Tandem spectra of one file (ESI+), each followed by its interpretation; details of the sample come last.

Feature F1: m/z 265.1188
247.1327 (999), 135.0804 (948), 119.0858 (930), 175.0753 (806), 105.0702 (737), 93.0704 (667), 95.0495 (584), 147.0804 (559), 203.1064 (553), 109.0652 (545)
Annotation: The ion is C13H17N2O4+. A better scan would help confirm this. Confidence 0.98. Retention time: 1.4 min.
Peaks:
- 175.0753 = C11H11O2+
- 147.0804 = C10H11O+
- 135.0804 = C9H11O+
- 119.0858 = C9H11+
- 109.0652 = C7H9O+
- 105.0702 = C8H9+
- 95.0495 = C6H7O+
- 93.0704 = C7H9+

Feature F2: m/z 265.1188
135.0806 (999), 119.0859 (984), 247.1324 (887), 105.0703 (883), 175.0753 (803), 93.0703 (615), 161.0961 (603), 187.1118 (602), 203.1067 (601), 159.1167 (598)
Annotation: Likely Phenylacetylglutamine, NC(=O)CCC(NC(=O)Cc1ccccc1)C(=O)O (C13H16N2O4, [M+H]+). Class: Carboxylic acids and derivatives. A better scan would help confirm this. Confidence 0.73. Retention time: 1.4 min.
Peaks:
- 175.0753 = C11H11O2+
- 161.0961 = C11H13O+
- 159.1167 = C12H15+
- 135.0806 = C9H11O+
- 119.0859 = C9H11+
- 105.0703 = C8H9+
- 93.0703 = C7H9+ from *Cc1ccccc1
Ranked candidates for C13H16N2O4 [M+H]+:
- Phenylacetylglutamine, NC(=O)CCC(NC(=O)Cc1ccccc1)C(=O)O 73%
- (2-phenylacetyl) (2S)-2,5-diamino-5-oxopentanoate, NC(=O)CCC(N)C(=O)OC(=O)Cc1ccccc1 3%
- other 24%

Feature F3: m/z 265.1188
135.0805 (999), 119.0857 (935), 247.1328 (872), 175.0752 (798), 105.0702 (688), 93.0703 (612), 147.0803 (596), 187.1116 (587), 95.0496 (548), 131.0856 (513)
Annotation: Likely Phenylacetylglutamine, NC(=O)CCC(NC(=O)Cc1ccccc1)C(=O)O (C13H16N2O4, [M+H]+). A better scan would help confirm this. Confidence 0.73. Retention time: 1.5 min.
Peaks:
- 175.0752 = C11H11O2+
- 147.0803 = C10H11O+
- 135.0805 = C9H11O+
- 131.0856 = C10H11+
- 119.0857 = C9H11+
- 105.0702 = C8H9+
- 95.0496 = C6H7O+
- 93.0703 = C7H9+ from *Cc1ccccc1
Ranked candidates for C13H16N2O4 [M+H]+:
- Phenylacetylglutamine, NC(=O)CCC(NC(=O)Cc1ccccc1)C(=O)O 73%
- (2-phenylacetyl) (2S)-2,5-diamino-5-oxopentanoate, NC(=O)CCC(N)C(=O)OC(=O)Cc1ccccc1 3%
- other 24%

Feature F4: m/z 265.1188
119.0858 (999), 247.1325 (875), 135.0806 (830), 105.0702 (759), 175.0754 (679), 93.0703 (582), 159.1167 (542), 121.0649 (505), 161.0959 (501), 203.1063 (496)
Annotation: Likely Phenylacetylglutamine, NC(=O)CCC(NC(=O)Cc1ccccc1)C(=O)O (C13H16N2O4, [M+H]+). A better scan would help confirm this. Confidence 0.73. Retention time: 1.5 min.
Peaks:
- 175.0754 = C11H11O2+
- 161.0959 = C11H13O+
- 159.1167 = C12H15+
- 135.0806 = C9H11O+
- 121.0649 = C8H9O+ from *C(=O)Cc1ccccc1
- 119.0858 = C9H11+
- 105.0702 = C8H9+
- 93.0703 = C7H9+ from *Cc1ccccc1
Ranked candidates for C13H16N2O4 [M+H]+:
- Phenylacetylglutamine, NC(=O)CCC(NC(=O)Cc1ccccc1)C(=O)O 73%
- (2-phenylacetyl) (2S)-2,5-diamino-5-oxopentanoate, NC(=O)CCC(N)C(=O)OC(=O)Cc1ccccc1 3%
- other 24%

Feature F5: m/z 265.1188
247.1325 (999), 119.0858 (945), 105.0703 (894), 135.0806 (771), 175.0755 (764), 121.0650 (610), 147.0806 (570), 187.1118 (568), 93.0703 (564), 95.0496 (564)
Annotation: The ion is C13H17N2O4+. A better scan would help confirm this. Confidence 0.98. Retention time: 1.5 min.
Peaks:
- 175.0755 = C11H11O2+
- 147.0806 = C10H11O+
- 135.0806 = C9H11O+
- 121.0650 = C8H9O+
- 119.0858 = C9H11+
- 105.0703 = C8H9+
- 95.0496 = C6H7O+
- 93.0703 = C7H9+

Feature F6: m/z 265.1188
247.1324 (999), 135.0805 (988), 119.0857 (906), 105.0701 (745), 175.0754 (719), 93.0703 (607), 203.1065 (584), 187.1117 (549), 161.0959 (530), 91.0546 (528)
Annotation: The ion is C13H17N2O4+. A better scan would help confirm this. Confidence 0.98. Retention time: 1.5 min.
Peaks:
- 175.0754 = C11H11O2+
- 161.0959 = C11H13O+
- 135.0805 = C9H11O+
- 119.0857 = C9H11+
- 105.0701 = C8H9+
- 93.0703 = C7H9+
- 91.0546 = C7H7+

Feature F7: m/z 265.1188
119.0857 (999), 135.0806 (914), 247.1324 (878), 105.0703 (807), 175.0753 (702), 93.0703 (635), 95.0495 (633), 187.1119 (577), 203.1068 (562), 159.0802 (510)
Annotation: Likely Phenylacetylglutamine, NC(=O)CCC(NC(=O)Cc1ccccc1)C(=O)O (C13H16N2O4, [M+H]+). Class: Carboxylic acids and derivatives. A better scan would help confirm this. Confidence 0.73. Retention time: 1.5 min.
Peaks:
- 175.0753 = C11H11O2+
- 159.0802 = C11H11O+
- 135.0806 = C9H11O+
- 119.0857 = C9H11+
- 105.0703 = C8H9+
- 95.0495 = C6H7O+
- 93.0703 = C7H9+ from *Cc1ccccc1
Ranked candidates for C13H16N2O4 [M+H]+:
- Phenylacetylglutamine, NC(=O)CCC(NC(=O)Cc1ccccc1)C(=O)O 73%
- (2-phenylacetyl) (2S)-2,5-diamino-5-oxopentanoate, NC(=O)CCC(N)C(=O)OC(=O)Cc1ccccc1 3%
- other 24%

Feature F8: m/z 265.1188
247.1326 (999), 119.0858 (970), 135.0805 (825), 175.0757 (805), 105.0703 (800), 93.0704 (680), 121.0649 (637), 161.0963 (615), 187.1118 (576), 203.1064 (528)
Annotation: The ion is C13H17N2O4+. Class: Carboxylic acids and derivatives. A better scan would help confirm this. Confidence 0.98. Retention time: 1.5 min.
Peaks:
- 175.0757 = C11H11O2+
- 161.0963 = C11H13O+
- 135.0805 = C9H11O+
- 121.0649 = C8H9O+
- 119.0858 = C9H11+
- 105.0703 = C8H9+
- 93.0704 = C7H9+

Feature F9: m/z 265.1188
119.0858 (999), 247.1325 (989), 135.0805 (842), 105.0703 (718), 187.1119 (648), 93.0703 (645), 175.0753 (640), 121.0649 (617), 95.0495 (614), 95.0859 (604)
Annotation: Likely Phenylacetylglutamine, NC(=O)CCC(NC(=O)Cc1ccccc1)C(=O)O (C13H16N2O4, [M+H]+). A better scan would help confirm this. Confidence 0.75. Retention time: 1.5 min.
Peaks:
- 175.0753 = C11H11O2+
- 135.0805 = C9H11O+
- 121.0649 = C8H9O+ from *C(=O)Cc1ccccc1
- 119.0858 = C9H11+
- 105.0703 = C8H9+
- 95.0859 = C7H11+
- 95.0495 = C6H7O+
- 93.0703 = C7H9+ from *Cc1ccccc1
Ranked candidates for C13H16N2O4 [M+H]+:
- Phenylacetylglutamine, NC(=O)CCC(NC(=O)Cc1ccccc1)C(=O)O 75%
- NC(=O)CCC(NC(=O)C=CC1C=CC=C1)C(=O)O (in silico) 3%
- other 22%

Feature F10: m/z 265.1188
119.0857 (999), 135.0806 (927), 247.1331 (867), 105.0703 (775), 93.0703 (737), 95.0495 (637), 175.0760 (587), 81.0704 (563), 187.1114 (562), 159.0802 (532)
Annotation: Likely Phenylacetylglutamine, NC(=O)CCC(NC(=O)Cc1ccccc1)C(=O)O (C13H16N2O4, [M+H]+). A better scan would help confirm this. Confidence 0.73. Retention time: 1.5 min.
Peaks:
- 175.0760 = C11H11O2+
- 159.0802 = C11H11O+
- 135.0806 = C9H11O+
- 119.0857 = C9H11+
- 105.0703 = C8H9+
- 95.0495 = C6H7O+
- 93.0703 = C7H9+ from *Cc1ccccc1
- 81.0704 = C6H9+
Ranked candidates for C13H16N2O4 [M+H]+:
- Phenylacetylglutamine, NC(=O)CCC(NC(=O)Cc1ccccc1)C(=O)O 73%
- other 27%

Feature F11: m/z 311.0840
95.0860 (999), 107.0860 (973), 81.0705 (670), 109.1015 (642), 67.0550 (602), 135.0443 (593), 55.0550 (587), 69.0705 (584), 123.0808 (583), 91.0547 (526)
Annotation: Reads as calcium adduct ion (CaC16H17NO3+). A better scan would help confirm this. Confidence 0.72. Retention time: 1.5 min.

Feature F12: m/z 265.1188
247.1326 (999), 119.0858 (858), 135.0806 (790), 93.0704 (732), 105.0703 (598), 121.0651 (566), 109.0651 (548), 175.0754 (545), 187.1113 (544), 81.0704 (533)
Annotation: The ion is C13H17N2O4+. A better scan would help confirm this. Confidence 0.98. Retention time: 1.5 min.
Peaks:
- 175.0754 = C11H11O2+
- 135.0806 = C9H11O+
- 121.0651 = C8H9O+
- 119.0858 = C9H11+
- 109.0651 = C7H9O+
- 105.0703 = C8H9+
- 93.0704 = C7H9+
- 81.0704 = C6H9+

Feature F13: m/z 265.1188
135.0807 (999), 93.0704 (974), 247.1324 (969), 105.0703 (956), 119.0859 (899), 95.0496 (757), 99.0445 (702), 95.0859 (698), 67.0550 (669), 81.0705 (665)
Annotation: Likely Phenylacetylglutamine, NC(=O)CCC(NC(=O)Cc1ccccc1)C(=O)O (C13H16N2O4, [M+H]+). Class: Carboxylic acids and derivatives. A better scan would help confirm this. Confidence 0.73. Retention time: 1.6 min.
Peaks:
- 135.0807 = C9H11O+
- 119.0859 = C9H11+
- 105.0703 = C8H9+
- 99.0445 = C5H7O2+
- 95.0859 = C7H11+
- 95.0496 = C6H7O+
- 93.0704 = C7H9+ from *Cc1ccccc1
- 81.0705 = C6H9+
- 67.0550 = C5H7+
Ranked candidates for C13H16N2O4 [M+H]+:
- Phenylacetylglutamine, NC(=O)CCC(NC(=O)Cc1ccccc1)C(=O)O 73%
- other 27%

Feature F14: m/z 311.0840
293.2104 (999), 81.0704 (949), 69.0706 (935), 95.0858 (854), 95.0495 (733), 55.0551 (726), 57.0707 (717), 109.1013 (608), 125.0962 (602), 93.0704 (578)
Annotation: Reads as calcium adduct ion (CaC16H17NO3+). A better scan would help confirm this. Confidence 0.72. Retention time: 1.6 min.

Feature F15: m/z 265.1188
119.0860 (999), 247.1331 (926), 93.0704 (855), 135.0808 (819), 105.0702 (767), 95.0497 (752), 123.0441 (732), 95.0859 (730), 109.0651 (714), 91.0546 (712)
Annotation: Likely Phenylacetylglutamine, NC(=O)CCC(NC(=O)Cc1ccccc1)C(=O)O (C13H16N2O4, [M+H]+). A better scan would help confirm this. Confidence 0.75. Retention time: 1.6 min.
Peaks:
- 135.0808 = C9H11O+
- 123.0441 = C7H7O2+
- 119.0860 = C9H11+
- 109.0651 = C7H9O+
- 105.0702 = C8H9+
- 95.0859 = C7H11+
- 95.0497 = C6H7O+
- 93.0704 = C7H9+ from *Cc1ccccc1
- 91.0546 = C7H7+ benzyl/tropylium
Ranked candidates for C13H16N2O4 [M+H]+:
- Phenylacetylglutamine, NC(=O)CCC(NC(=O)Cc1ccccc1)C(=O)O 75%
- other 25%

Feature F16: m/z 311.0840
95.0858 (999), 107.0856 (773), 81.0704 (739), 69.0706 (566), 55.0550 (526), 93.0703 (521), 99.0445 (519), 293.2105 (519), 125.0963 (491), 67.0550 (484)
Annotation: Reads as calcium adduct ion (CaC16H17NO3+). A better scan would help confirm this. Confidence 0.72. Retention time: 1.6 min.

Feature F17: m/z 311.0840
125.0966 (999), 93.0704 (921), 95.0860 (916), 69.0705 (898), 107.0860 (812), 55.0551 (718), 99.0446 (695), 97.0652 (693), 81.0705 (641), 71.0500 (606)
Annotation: Reads as calcium adduct ion (CaC16H17NO3+). A better scan would help confirm this. Confidence 0.72. Retention time: 1.6 min.

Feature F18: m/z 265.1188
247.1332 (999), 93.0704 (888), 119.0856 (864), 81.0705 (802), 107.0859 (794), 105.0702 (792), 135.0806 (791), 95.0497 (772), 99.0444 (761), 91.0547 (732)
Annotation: The ion is C13H17N2O4+. A better scan would help confirm this. Confidence 0.98. Retention time: 1.6 min.
Peaks:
- 135.0806 = C9H11O+
- 119.0856 = C9H11+
- 107.0859 = C8H11+
- 105.0702 = C8H9+
- 99.0444 = C5H7O2+
- 95.0497 = C6H7O+
- 93.0704 = C7H9+
- 91.0547 = C7H7+
- 81.0705 = C6H9+

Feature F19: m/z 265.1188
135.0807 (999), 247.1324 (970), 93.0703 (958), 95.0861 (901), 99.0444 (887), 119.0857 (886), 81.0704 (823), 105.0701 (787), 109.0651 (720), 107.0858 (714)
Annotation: Likely Phenylacetylglutamine, NC(=O)CCC(NC(=O)Cc1ccccc1)C(=O)O (C13H16N2O4, [M+H]+). A better scan would help confirm this. Confidence 0.73. Retention time: 1.6 min.
Peaks:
- 135.0807 = C9H11O+
- 119.0857 = C9H11+
- 109.0651 = C7H9O+
- 107.0858 = C8H11+
- 105.0701 = C8H9+
- 99.0444 = C5H7O2+
- 95.0861 = C7H11+
- 93.0703 = C7H9+ from *Cc1ccccc1
- 81.0704 = C6H9+
Ranked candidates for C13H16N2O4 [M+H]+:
- Phenylacetylglutamine, NC(=O)CCC(NC(=O)Cc1ccccc1)C(=O)O 73%
- other 27%

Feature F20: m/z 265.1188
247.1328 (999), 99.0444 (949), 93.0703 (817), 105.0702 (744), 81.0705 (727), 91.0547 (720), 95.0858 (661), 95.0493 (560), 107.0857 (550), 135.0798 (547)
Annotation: The ion is C13H17N2O4+. A better scan would help confirm this. Confidence 0.98. Retention time: 1.6 min.
Peaks:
- 135.0798 = C9H11O+
- 107.0857 = C8H11+
- 105.0702 = C8H9+
- 99.0444 = C5H7O2+
- 95.0858 = C7H11+
- 95.0493 = C6H7O+
- 93.0703 = C7H9+
- 91.0547 = C7H7+
- 81.0705 = C6H9+

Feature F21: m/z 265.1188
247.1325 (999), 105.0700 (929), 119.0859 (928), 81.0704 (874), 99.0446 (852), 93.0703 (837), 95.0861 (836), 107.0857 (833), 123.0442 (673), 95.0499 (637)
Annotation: The ion is C13H17N2O4+. Class: Carboxylic acids and derivatives. A better scan would help confirm this. Confidence 0.98. Retention time: 1.6 min.
Peaks:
- 123.0442 = C7H7O2+
- 119.0859 = C9H11+
- 107.0857 = C8H11+
- 105.0700 = C8H9+
- 99.0446 = C5H7O2+
- 95.0861 = C7H11+
- 95.0499 = C6H7O+
- 93.0703 = C7H9+
- 81.0704 = C6H9+

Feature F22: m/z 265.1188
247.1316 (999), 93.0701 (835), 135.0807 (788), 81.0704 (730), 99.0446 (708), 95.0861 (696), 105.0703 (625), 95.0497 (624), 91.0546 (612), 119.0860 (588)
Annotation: The ion is C13H17N2O4+. A better scan would help confirm this. Confidence 0.98. Retention time: 1.6 min.
Peaks:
- 135.0807 = C9H11O+
- 119.0860 = C9H11+
- 105.0703 = C8H9+
- 99.0446 = C5H7O2+
- 95.0861 = C7H11+
- 95.0497 = C6H7O+
- 93.0701 = C7H9+
- 91.0546 = C7H7+
- 81.0704 = C6H9+

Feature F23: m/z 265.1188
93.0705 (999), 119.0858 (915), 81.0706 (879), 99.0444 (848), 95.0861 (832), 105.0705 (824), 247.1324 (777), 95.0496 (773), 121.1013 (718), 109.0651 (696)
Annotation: Likely Phenylacetylglutamine, NC(=O)CCC(NC(=O)Cc1ccccc1)C(=O)O (C13H16N2O4, [M+H]+). A better scan would help confirm this. Confidence 0.75. Retention time: 1.7 min.
Peaks:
- 119.0858 = C9H11+
- 109.0651 = C7H9O+
- 105.0705 = C8H9+
- 99.0444 = C5H7O2+
- 95.0861 = C7H11+
- 95.0496 = C6H7O+
- 93.0705 = C7H9+ from *Cc1ccccc1
- 81.0706 = C6H9+
Ranked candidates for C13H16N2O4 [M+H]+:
- Phenylacetylglutamine, NC(=O)CCC(NC(=O)Cc1ccccc1)C(=O)O 75%
- other 25%

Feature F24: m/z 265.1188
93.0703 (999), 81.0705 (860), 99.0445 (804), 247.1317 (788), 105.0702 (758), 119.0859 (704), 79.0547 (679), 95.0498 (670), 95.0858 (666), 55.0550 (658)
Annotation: Likely Phenylacetylglutamine, NC(=O)CCC(NC(=O)Cc1ccccc1)C(=O)O (C13H16N2O4, [M+H]+). Class: Carboxylic acids and derivatives. A better scan would help confirm this. Confidence 0.73. Retention time: 1.7 min.
Peaks:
- 119.0859 = C9H11+
- 105.0702 = C8H9+
- 99.0445 = C5H7O2+
- 95.0858 = C7H11+
- 95.0498 = C6H7O+
- 93.0703 = C7H9+ from *Cc1ccccc1
- 81.0705 = C6H9+
- 79.0547 = C6H7+ from *c1ccccc1
- 55.0550 = C4H7+
Ranked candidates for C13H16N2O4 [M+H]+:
- Phenylacetylglutamine, NC(=O)CCC(NC(=O)Cc1ccccc1)C(=O)O 73%
- other 27%

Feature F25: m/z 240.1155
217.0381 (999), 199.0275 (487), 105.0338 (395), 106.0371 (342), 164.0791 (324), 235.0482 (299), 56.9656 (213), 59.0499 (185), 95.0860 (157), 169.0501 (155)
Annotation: By mass alone: 95.0860 C7H11+, 59.0499 C3H7O+. Formula: undetermined. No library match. Retention time: 1.7 min.

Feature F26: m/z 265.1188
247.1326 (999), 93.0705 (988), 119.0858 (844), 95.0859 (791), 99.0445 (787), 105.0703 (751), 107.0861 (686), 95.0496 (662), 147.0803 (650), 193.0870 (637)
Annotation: The ion is C13H17N2O4+. Confidence 0.93. Retention time: 1.7 min.
Peaks:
- 193.0870 = C11H13O3+
- 147.0803 = C10H11O+
- 119.0858 = C9H11+
- 107.0861 = C8H11+
- 105.0703 = C8H9+
- 99.0445 = C5H7O2+
- 95.0859 = C7H11+
- 95.0496 = C6H7O+
- 93.0705 = C7H9+

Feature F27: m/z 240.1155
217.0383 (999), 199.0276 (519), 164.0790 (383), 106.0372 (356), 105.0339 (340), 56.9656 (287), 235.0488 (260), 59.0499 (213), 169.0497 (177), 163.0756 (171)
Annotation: By mass alone: 59.0499 C3H7O+. Formula: undetermined. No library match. Retention time: 1.7 min.

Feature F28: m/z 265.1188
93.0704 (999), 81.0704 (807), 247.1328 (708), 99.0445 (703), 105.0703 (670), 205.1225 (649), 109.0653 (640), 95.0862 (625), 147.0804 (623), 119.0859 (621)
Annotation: Likely Phenylacetylglutamine, NC(=O)CCC(NC(=O)Cc1ccccc1)C(=O)O (C13H16N2O4, [M+H]+). Class: Carboxylic acids and derivatives. A better scan would help confirm this. Confidence 0.74. Retention time: 1.7 min.
Peaks:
- 147.0804 = C10H11O+
- 119.0859 = C9H11+
- 109.0653 = C7H9O+
- 105.0703 = C8H9+
- 99.0445 = C5H7O2+
- 95.0862 = C7H11+
- 93.0704 = C7H9+ from *Cc1ccccc1
- 81.0704 = C6H9+
Ranked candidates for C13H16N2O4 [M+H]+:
- Phenylacetylglutamine, NC(=O)CCC(NC(=O)Cc1ccccc1)C(=O)O 74%
- other 26%

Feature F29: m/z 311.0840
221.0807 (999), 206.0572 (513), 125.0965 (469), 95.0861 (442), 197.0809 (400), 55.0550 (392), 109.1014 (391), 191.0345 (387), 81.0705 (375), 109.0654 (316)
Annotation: Reads as calcium adduct ion (CaC16H17NO3+). A better scan would help confirm this. Confidence 0.72. Retention time: 1.7 min.

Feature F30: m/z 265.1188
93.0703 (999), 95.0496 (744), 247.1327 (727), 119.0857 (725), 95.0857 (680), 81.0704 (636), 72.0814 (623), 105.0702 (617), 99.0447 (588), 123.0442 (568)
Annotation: Likely Phenylacetylglutamine, NC(=O)CCC(NC(=O)Cc1ccccc1)C(=O)O (C13H16N2O4, [M+H]+). A better scan would help confirm this. Confidence 0.72. Retention time: 1.7 min.
Peaks:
- 123.0442 = C7H7O2+
- 119.0857 = C9H11+
- 105.0702 = C8H9+
- 99.0447 = C5H7O2+
- 95.0857 = C7H11+
- 95.0496 = C6H7O+
- 93.0703 = C7H9+ from *Cc1ccccc1
- 81.0704 = C6H9+
- 72.0814 = C4H10N+
Ranked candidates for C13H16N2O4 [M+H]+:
- Phenylacetylglutamine, NC(=O)CCC(NC(=O)Cc1ccccc1)C(=O)O 72%
- other 28%

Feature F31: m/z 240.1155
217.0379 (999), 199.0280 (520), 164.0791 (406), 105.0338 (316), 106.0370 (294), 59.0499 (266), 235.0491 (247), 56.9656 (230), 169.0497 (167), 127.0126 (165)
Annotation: By mass alone: 59.0499 C3H7O+. Formula: undetermined. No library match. Retention time: 1.7 min.

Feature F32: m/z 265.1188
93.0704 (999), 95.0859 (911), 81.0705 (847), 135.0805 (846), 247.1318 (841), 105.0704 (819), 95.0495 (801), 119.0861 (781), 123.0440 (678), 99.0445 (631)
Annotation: Likely Phenylacetylglutamine, NC(=O)CCC(NC(=O)Cc1ccccc1)C(=O)O (C13H16N2O4, [M+H]+). A better scan would help confirm this. Confidence 0.74. Retention time: 1.7 min.
Peaks:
- 135.0805 = C9H11O+
- 123.0440 = C7H7O2+
- 119.0861 = C9H11+
- 105.0704 = C8H9+
- 99.0445 = C5H7O2+
- 95.0859 = C7H11+
- 95.0495 = C6H7O+
- 93.0704 = C7H9+ from *Cc1ccccc1
- 81.0705 = C6H9+
Ranked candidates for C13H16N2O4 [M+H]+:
- Phenylacetylglutamine, NC(=O)CCC(NC(=O)Cc1ccccc1)C(=O)O 74%
- other 26%

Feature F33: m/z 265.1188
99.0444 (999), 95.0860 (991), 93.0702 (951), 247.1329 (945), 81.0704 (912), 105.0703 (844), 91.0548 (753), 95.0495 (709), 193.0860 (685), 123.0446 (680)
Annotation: Likely Phenylacetylglutamine, NC(=O)CCC(NC(=O)Cc1ccccc1)C(=O)O (C13H16N2O4, [M+H]+). A better scan would help confirm this. Confidence 0.74. Retention time: 1.7 min.
Peaks:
- 193.0860 = C11H13O3+
- 123.0446 = C7H7O2+
- 105.0703 = C8H9+
- 99.0444 = C5H7O2+
- 95.0860 = C7H11+
- 95.0495 = C6H7O+
- 93.0702 = C7H9+ from *Cc1ccccc1
- 91.0548 = C7H7+ benzyl/tropylium
- 81.0704 = C6H9+
Ranked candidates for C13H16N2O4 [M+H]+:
- Phenylacetylglutamine, NC(=O)CCC(NC(=O)Cc1ccccc1)C(=O)O 74%
- other 26%

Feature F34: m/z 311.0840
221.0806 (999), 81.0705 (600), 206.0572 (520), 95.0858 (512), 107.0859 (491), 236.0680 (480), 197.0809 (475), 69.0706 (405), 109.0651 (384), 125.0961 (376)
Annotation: Reads as calcium adduct ion (CaC16H17NO3+). A better scan would help confirm this. Confidence 0.72. Retention time: 1.7 min.

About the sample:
Source given for the study: chemicals
Mass spectrometer: Q Exactive Plus
Sample: time: 45 min; setting: Bench surface; material: carnitine; dose: 0.1 uM
Study: Swabbing Project Massive Documents data
Repository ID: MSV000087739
